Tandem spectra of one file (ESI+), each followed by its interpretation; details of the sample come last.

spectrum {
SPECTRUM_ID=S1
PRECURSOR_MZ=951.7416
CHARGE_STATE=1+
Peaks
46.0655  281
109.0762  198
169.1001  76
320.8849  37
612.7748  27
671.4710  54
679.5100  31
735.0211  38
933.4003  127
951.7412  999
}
Low-mass fragments fit 109.0762 C6H9N2+, 46.0655 C2H8N+. Formula: undetermined. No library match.

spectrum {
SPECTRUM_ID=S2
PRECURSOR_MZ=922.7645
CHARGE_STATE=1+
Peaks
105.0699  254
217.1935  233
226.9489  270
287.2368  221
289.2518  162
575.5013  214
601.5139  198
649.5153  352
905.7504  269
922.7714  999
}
Low-mass fragments fit 105.0699 C8H9+. Formula: undetermined. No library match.

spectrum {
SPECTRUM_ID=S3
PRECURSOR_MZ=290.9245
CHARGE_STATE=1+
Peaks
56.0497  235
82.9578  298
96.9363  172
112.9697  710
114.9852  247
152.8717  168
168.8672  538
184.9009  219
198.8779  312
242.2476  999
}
Reads as inorganic or metal-containing ion. A better scan would help confirm this. (p = 0.78).

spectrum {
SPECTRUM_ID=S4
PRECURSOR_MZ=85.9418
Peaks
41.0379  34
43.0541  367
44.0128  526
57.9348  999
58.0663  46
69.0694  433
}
Formula: undetermined. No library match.

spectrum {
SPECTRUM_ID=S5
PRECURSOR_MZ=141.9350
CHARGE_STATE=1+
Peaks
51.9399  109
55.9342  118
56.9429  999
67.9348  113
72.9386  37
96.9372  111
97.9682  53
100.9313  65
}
Reads as inorganic or metal-containing ion. (p = 0.80).

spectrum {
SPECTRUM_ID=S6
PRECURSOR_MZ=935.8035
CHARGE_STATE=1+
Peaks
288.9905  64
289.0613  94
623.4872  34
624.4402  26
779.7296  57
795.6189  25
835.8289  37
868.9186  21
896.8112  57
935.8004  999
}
Best ion formula, uncertain: C59H108NaO6+.

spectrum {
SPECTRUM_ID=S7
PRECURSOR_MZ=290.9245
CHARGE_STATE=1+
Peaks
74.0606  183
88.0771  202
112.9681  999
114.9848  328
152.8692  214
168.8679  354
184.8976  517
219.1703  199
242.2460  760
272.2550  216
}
Formula: undetermined. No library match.

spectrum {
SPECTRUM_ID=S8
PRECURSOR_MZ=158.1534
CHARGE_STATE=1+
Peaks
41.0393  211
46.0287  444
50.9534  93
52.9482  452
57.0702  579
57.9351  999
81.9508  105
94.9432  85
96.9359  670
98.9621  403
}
Low-mass fragments fit 57.0702 C4H9+. Formula: undetermined. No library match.

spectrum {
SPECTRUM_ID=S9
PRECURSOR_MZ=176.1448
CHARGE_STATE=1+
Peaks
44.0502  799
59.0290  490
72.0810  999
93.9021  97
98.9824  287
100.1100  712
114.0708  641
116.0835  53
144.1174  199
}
Mass differences fit CH4O to 144.1174. Low-mass fragments fit 72.0810 C4H10N+. Formula: undetermined. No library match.

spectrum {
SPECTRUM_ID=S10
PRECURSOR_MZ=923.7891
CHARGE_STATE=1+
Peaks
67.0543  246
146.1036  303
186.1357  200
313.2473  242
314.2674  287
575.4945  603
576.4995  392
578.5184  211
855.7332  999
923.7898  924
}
Low-mass fragments fit 67.0543 C5H7+. Formula: undetermined. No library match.

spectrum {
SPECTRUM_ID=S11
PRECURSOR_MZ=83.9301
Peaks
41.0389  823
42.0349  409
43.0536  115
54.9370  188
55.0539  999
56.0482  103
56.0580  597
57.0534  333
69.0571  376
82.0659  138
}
Formula: undetermined. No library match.

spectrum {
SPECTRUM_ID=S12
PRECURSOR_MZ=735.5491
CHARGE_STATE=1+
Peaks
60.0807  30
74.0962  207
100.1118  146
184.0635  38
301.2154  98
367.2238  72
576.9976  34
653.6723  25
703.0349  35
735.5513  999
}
Low-mass fragments fit 100.1118 C6H14N+, 74.0962 C4H12N+, 60.0807 C3H10N+. Formula: undetermined. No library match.

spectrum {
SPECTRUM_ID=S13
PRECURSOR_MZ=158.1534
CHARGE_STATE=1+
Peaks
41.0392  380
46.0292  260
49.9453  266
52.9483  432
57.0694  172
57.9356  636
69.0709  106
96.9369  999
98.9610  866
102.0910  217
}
Mass differences fit C4H8 to 102.0910. Low-mass fragments fit 102.0910 C5H12NO+, 57.0694 C4H9+. Formula: undetermined. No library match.

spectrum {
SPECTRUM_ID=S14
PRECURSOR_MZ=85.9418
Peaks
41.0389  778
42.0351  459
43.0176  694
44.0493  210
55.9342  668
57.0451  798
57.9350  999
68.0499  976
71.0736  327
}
Formula: undetermined. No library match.

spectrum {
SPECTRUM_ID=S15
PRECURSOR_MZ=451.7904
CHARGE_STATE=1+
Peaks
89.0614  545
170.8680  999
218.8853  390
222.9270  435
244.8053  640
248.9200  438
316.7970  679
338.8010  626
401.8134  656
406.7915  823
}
Reads as inorganic or metal-containing ion. (p = 0.65).

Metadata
Organism: Homo sapiens
MS platform: 6545 Q-TOF LC/MS
Study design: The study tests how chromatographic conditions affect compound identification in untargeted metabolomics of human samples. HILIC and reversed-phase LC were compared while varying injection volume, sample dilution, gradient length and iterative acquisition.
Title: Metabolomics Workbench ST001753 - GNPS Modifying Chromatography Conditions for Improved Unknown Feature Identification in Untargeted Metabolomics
